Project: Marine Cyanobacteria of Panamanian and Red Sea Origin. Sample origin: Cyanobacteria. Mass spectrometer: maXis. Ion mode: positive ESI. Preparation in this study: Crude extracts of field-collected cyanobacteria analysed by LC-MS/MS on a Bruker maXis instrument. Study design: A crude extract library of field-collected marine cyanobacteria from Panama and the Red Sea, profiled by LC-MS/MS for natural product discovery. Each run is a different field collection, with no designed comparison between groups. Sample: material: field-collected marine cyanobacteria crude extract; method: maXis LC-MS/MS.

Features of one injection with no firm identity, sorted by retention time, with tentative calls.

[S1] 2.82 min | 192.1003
106.069/7
107.074/8
115.054/5 = C9H7+ loss of C2H7NO2
134.062/12 = C8H8NO+ loss of C3H6O
135.070/5
136.934/6
149.084/18
150.090/23 = C9H12NO+ loss of C2H2O
152.839/6
167.972/4
192.102/100 = C11H14NO2+ (precursor)
Call: Ion formula probably C11H14NO2+. (p = 0.86)

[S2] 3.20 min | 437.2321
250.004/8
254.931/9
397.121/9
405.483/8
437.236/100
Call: Ion formula probably C18H38NaO10+. This ion alone may not settle the call.

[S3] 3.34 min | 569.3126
247.085/7
250.971/8
253.103/5 = C20H13+
569.314/100 = C34H41N4O4+ (precursor)
Call: Ion formula probably C34H41N4O4+. (p = 0.51).
Chance of each structure for C34H40N4O4 [M+H]+: Protoporphyrinogen IX, C=Cc1c2[nH]c(c1C)Cc1[nH]c(c(CCC(=O)O)c1C)Cc1[nH]c(c(C)c1CCC(=O)O)Cc1[nH]c(c(C)c1C=C)C2 17%; something else 83%

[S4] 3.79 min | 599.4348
100.112/28 = C6H14N+
138.092/7 = C8H12NO+
139.009/4
154.123/10 = C9H16NO+
156.102/13 = C8H14NO2+
168.106/8
170.113/6
186.147/10
188.128/26 = C9H18NO3+
189.132/8
303.023/5
310.203/39 = C17H28NO4+
311.137/3
311.206/10
325.133/4
337.221/4
373.269/16 = C19H37N2O5+
408.959/4
567.412/29 = C30H55N4O6+ loss of CH4O
568.415/12
597.499/4
599.436/100 = C31H59N4O7+ (precursor)
Call: Tentatively CCC(C)C(C(CC(=O)N1CCCC1C(OC)C(C)C(=O)O)OC)N(C)C(=O)C(NC(=O)C(C(C)C)N(C)C)C(C)C or a related isomer (C31H58N4O7, [M+H]+). Likely class: Peptidomimetics. (p = 0.69).
Chance of each structure for C31H58N4O7 [M+H]+: CCC(C)C(C(CC(=O)N1CCCC1C(OC)C(C)C(=O)O)OC)N(C)C(=O)C(NC(=O)C(C(C)C)N(C)C)C(C)C 69%; CCC(C)C(C(CC(=O)N1CCCC1C(C)(COC)C(=O)O)OC)N(C)C(=O)C(NC(=O)C(C(C)C)N(C)C)C(C)C 7%; something else 24%

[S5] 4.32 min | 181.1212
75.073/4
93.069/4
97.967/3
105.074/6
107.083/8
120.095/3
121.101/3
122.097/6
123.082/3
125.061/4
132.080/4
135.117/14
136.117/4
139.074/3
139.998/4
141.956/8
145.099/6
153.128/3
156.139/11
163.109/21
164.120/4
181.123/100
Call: Ion C11H17O2+, likely [M+H]+ of C11H16O2; structure open.

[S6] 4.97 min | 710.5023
109.102/3
127.113/6 = C8H15O+
155.106/7 = C9H15O2+
240.195/19 = C14H26NO2+
241.196/3
268.061/2
268.190/100 = C15H26NO3+
269.193/20
270.193/3
275.197/2
359.227/2
381.275/80
382.277/20
383.281/5
383.725/2
384.285/2
400.250/2
494.351/2
542.776/2
621.457/14 = C34H61N4O6+ loss of C3H7NO2
622.462/5
623.460/2
Call: Ion formula probably C37H68N5O8+. (p = 0.65)

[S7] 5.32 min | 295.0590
105.069/4
107.052/4
116.059/4
135.044/11
159.121/4
161.024/37 = C9H5O3+
165.070/13 = C13H9+
193.064/7 = C14H9O+
195.080/9 = C14H11O+ loss of C3O4
211.076/19 = C14H11O2+ loss of C3O3
212.080/10
221.059/14 = C15H9O2+ loss of C2H2O3
238.055/5
239.068/14 = C15H11O3+ loss of C2O2
249.057/5 = C16H9O3+ loss of CH2O2
253.133/10
267.063/28 = C16H11O4+ loss of CO
268.066/10
277.213/5
278.219/4
293.207/10
295.059/100 = C17H11O5+ (precursor)
Call: Ion formula probably C17H11O5+. (p = 0.67)

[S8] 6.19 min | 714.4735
100.113/5 = C6H14N+
165.050/4 = C4H9N2O5+
250.177/16
272.159/4
352.223/5
363.261/7
365.723/4
375.113/4
402.268/6
447.248/4
449.079/5
465.309/7
470.336/8
511.371/5
516.340/5
527.361/5
581.439/12
582.441/4
625.426/17
626.431/9
627.432/6
714.477/100 = C37H65N5NaO7+ (precursor)
Call: Ion C37H65N5NaO7+, likely [M+Na]+ of C37H65N5O7; structure open. Likely class: Carboxylic acids and derivatives. This ion alone may not settle the call. (p = 0.84)

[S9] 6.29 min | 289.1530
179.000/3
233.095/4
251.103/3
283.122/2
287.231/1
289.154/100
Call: The ion is C12H27NaO4P+. This ion alone may not settle the call.

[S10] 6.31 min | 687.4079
109.101/7 = C8H13+
111.078/5
134.096/100 = C9H12N+
135.099/20
161.132/7 = C12H17+
222.182/5 = C9H24N3O3+
246.114/9 = C14H16NO3+
250.179/19 = C15H24NO2+
312.230/10
313.232/6
340.225/71
341.228/14
342.237/6 = C17H32N3O4+
363.262/17
371.698/4
372.204/5
411.258/14
446.113/5
496.319/21
497.310/10
603.452/8
687.409/28 = C40H55N4O6+ (precursor)
Call: Ion C40H55N4O6+, likely [M+H]+ of C40H54N4O6; structure open. Likely class: Carboxylic acids and derivatives. (p = 0.83)

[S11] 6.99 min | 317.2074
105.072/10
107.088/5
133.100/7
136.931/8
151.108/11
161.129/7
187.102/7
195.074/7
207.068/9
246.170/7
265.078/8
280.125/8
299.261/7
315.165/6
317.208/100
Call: Ion formula probably C18H30NaO3+. This ion alone may not settle the call.

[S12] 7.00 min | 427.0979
113.009/12
119.077/17
119.131/9
120.021/9 = C4H7ClNO+
134.097/43 = C9H12N+
135.099/11
145.042/25
162.087/10
173.038/24
188.051/16
189.056/11
209.013/100
210.870/9
211.010/69
212.010/11
219.095/87
220.100/18
315.178/9
323.142/10
353.146/12
410.674/12
427.101/18 = C20H25Cl2N2O2S+ (precursor)
Call: [M+H]+ of C20H24Cl2N2O2S, probably Dechlorobarbamide, COC(=CC(=O)N(C)C(Cc1ccccc1)c1nccs1)CC(C)C(Cl)Cl. Likely class: Benzene and substituted derivatives. (p = 0.72).
Chance of each structure for C20H24Cl2N2O2S [M+H]+: Dechlorobarbamide, COC(=CC(=O)N(C)C(Cc1ccccc1)c1nccs1)CC(C)C(Cl)Cl 72%; something else 28%

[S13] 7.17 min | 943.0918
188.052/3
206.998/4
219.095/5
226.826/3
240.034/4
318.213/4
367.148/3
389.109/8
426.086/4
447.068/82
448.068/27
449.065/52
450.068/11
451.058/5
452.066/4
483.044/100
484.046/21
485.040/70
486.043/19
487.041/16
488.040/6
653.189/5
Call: Ion formula probably C40H46Cl6N4NaO4S2+.

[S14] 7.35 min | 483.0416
134.095/15
143.023/11
144.030/7
179.004/24
180.005/6
180.998/8
188.052/26
189.058/8
201.061/7
202.063/7
207.009/8 = C7H9Cl2N2O+
208.997/6 = C8H11Cl2S+
238.036/7 = C7H15Cl2NNaO2+
268.140/6
353.127/7 = C20H23ClNaO2+
397.072/8
447.068/100 = C20H22Cl2N2NaO2S+ loss of HCl
448.073/44
449.062/76
450.068/17
480.340/6
483.045/69 = C20H23Cl3N2NaO2S+ (precursor)
Call: [M+Na]+ of C20H23Cl3N2O2S; best candidate, uncertain: Barbamide, COC(=CC(=O)N(C)C(Cc1ccccc1)c1nccs1)CC(C)C(Cl)(Cl)Cl. (p = 0.59).
Chance of each structure for C20H23Cl3N2O2S [M+Na]+: Barbamide, COC(=CC(=O)N(C)C(Cc1ccccc1)c1nccs1)CC(C)C(Cl)(Cl)Cl 59%; something else 41%

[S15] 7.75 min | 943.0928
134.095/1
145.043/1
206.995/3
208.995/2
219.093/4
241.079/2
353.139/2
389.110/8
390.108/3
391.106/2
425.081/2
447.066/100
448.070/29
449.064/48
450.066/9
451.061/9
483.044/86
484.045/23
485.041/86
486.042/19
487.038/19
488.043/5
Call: Ion formula probably C40H46Cl6N4NaO4S2+.

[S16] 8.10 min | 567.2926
188.049/2
407.219/4
412.283/2
421.237/11
422.243/5
423.241/2
435.254/2 = C29H31N4+
436.260/2
465.229/2 = C29H29N4O2+
466.232/2 = C33H28N3+
466.271/2
479.242/11 = C30H31N4O2+ loss of C4H8O2
480.242/3
493.257/2 = C31H33N4O2+ loss of C3H6O2
494.267/12 = C33H36NO3+ loss of CH3N3O
495.271/7 = C31H35N4O2+ loss of C3H4O2
496.276/2
507.270/2
538.254/3
565.273/3
565.368/7
567.295/100 = C34H39N4O4+ (precursor)
Call: Ion C34H39N4O4+, likely [M+H]+ of C34H38N4O4; structure open. Likely class: Tetrapyrroles and derivatives. (p = 0.83)

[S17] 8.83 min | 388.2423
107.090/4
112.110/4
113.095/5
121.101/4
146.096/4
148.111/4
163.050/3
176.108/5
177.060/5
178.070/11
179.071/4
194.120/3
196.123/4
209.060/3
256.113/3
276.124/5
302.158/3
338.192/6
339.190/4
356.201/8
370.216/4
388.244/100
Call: Ion formula probably C21H35NNaO4+. This ion alone may not settle the call.

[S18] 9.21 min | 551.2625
299.196/6
311.192/4
312.193/4
329.196/4 = C18H25N4O2+
435.217/4 = C28H27N4O+
436.222/4
451.246/4 = C29H31N4O+
460.226/6
461.235/6 = C30H29N4O+ loss of C3H6O3
463.210/9 = C29H27N4O2+ loss of C4H8O2
464.212/5
476.225/4 = C32H30NO3+ loss of CH5N3O
478.245/6 = C31H32N3O2+ loss of C2H3NO2
493.230/4
494.265/4
523.275/5 = C32H35N4O3+ loss of CO
533.255/24 = C33H33N4O3+ loss of H2O
534.255/17
535.262/6
548.250/5
549.248/5
551.265/100 = C33H35N4O4+ (precursor)
Call: Ion formula probably C33H35N4O4+. (p = 0.63)

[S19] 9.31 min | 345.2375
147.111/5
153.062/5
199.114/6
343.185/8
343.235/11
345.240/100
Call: Ion formula probably C20H34NaO3+. This ion alone may not settle the call.

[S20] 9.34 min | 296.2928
93.094/11
95.086/10 = C7H11+
101.062/8
121.102/32 = C9H13+
125.096/12 = C8H13O+
135.116/22 = C10H15+
139.111/16 = C9H15O+
149.131/17 = C11H17+
153.126/29 = C10H17O+
167.143/20 = C11H19O+
181.160/15 = C12H21O+
185.152/18
195.173/11 = C13H23O+
199.172/16
219.210/69 = C16H27+ loss of C3H11NO
220.211/12
237.222/100 = C16H29O+ loss of C3H9N
238.221/26
255.231/46
271.215/8
293.173/15
296.295/69 = C19H38NO+ (precursor)
Call: Ion formula probably C19H38NO+. (p = 0.81)

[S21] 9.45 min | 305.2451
95.083/11
105.068/11 = C8H9+
109.100/18 = C8H13+
111.045/10 = C6H7O2+
121.099/14
135.115/11 = C10H15+
136.117/11
149.131/13 = C11H17+
151.148/11 = C11H19+
161.134/10 = C12H17+
189.126/16 = C13H17O+
191.184/12
193.124/10 = C12H17O2+
203.139/14
203.172/14
217.157/10 = C15H21O+ loss of C5H12O
221.152/40 = C14H21O2+ loss of C6H12
252.128/15
263.202/14 = C17H27O2+ loss of C3H6
287.236/40 = C20H31O+ loss of H2O
288.245/13
305.247/100 = C20H33O2+ (precursor)
Call: Ion formula probably C20H33O2+. (p = 0.81)

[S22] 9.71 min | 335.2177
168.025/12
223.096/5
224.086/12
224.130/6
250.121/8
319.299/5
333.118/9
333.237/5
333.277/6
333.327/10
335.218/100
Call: Ion formula probably C18H32NaO4+. This ion alone may not settle the call.
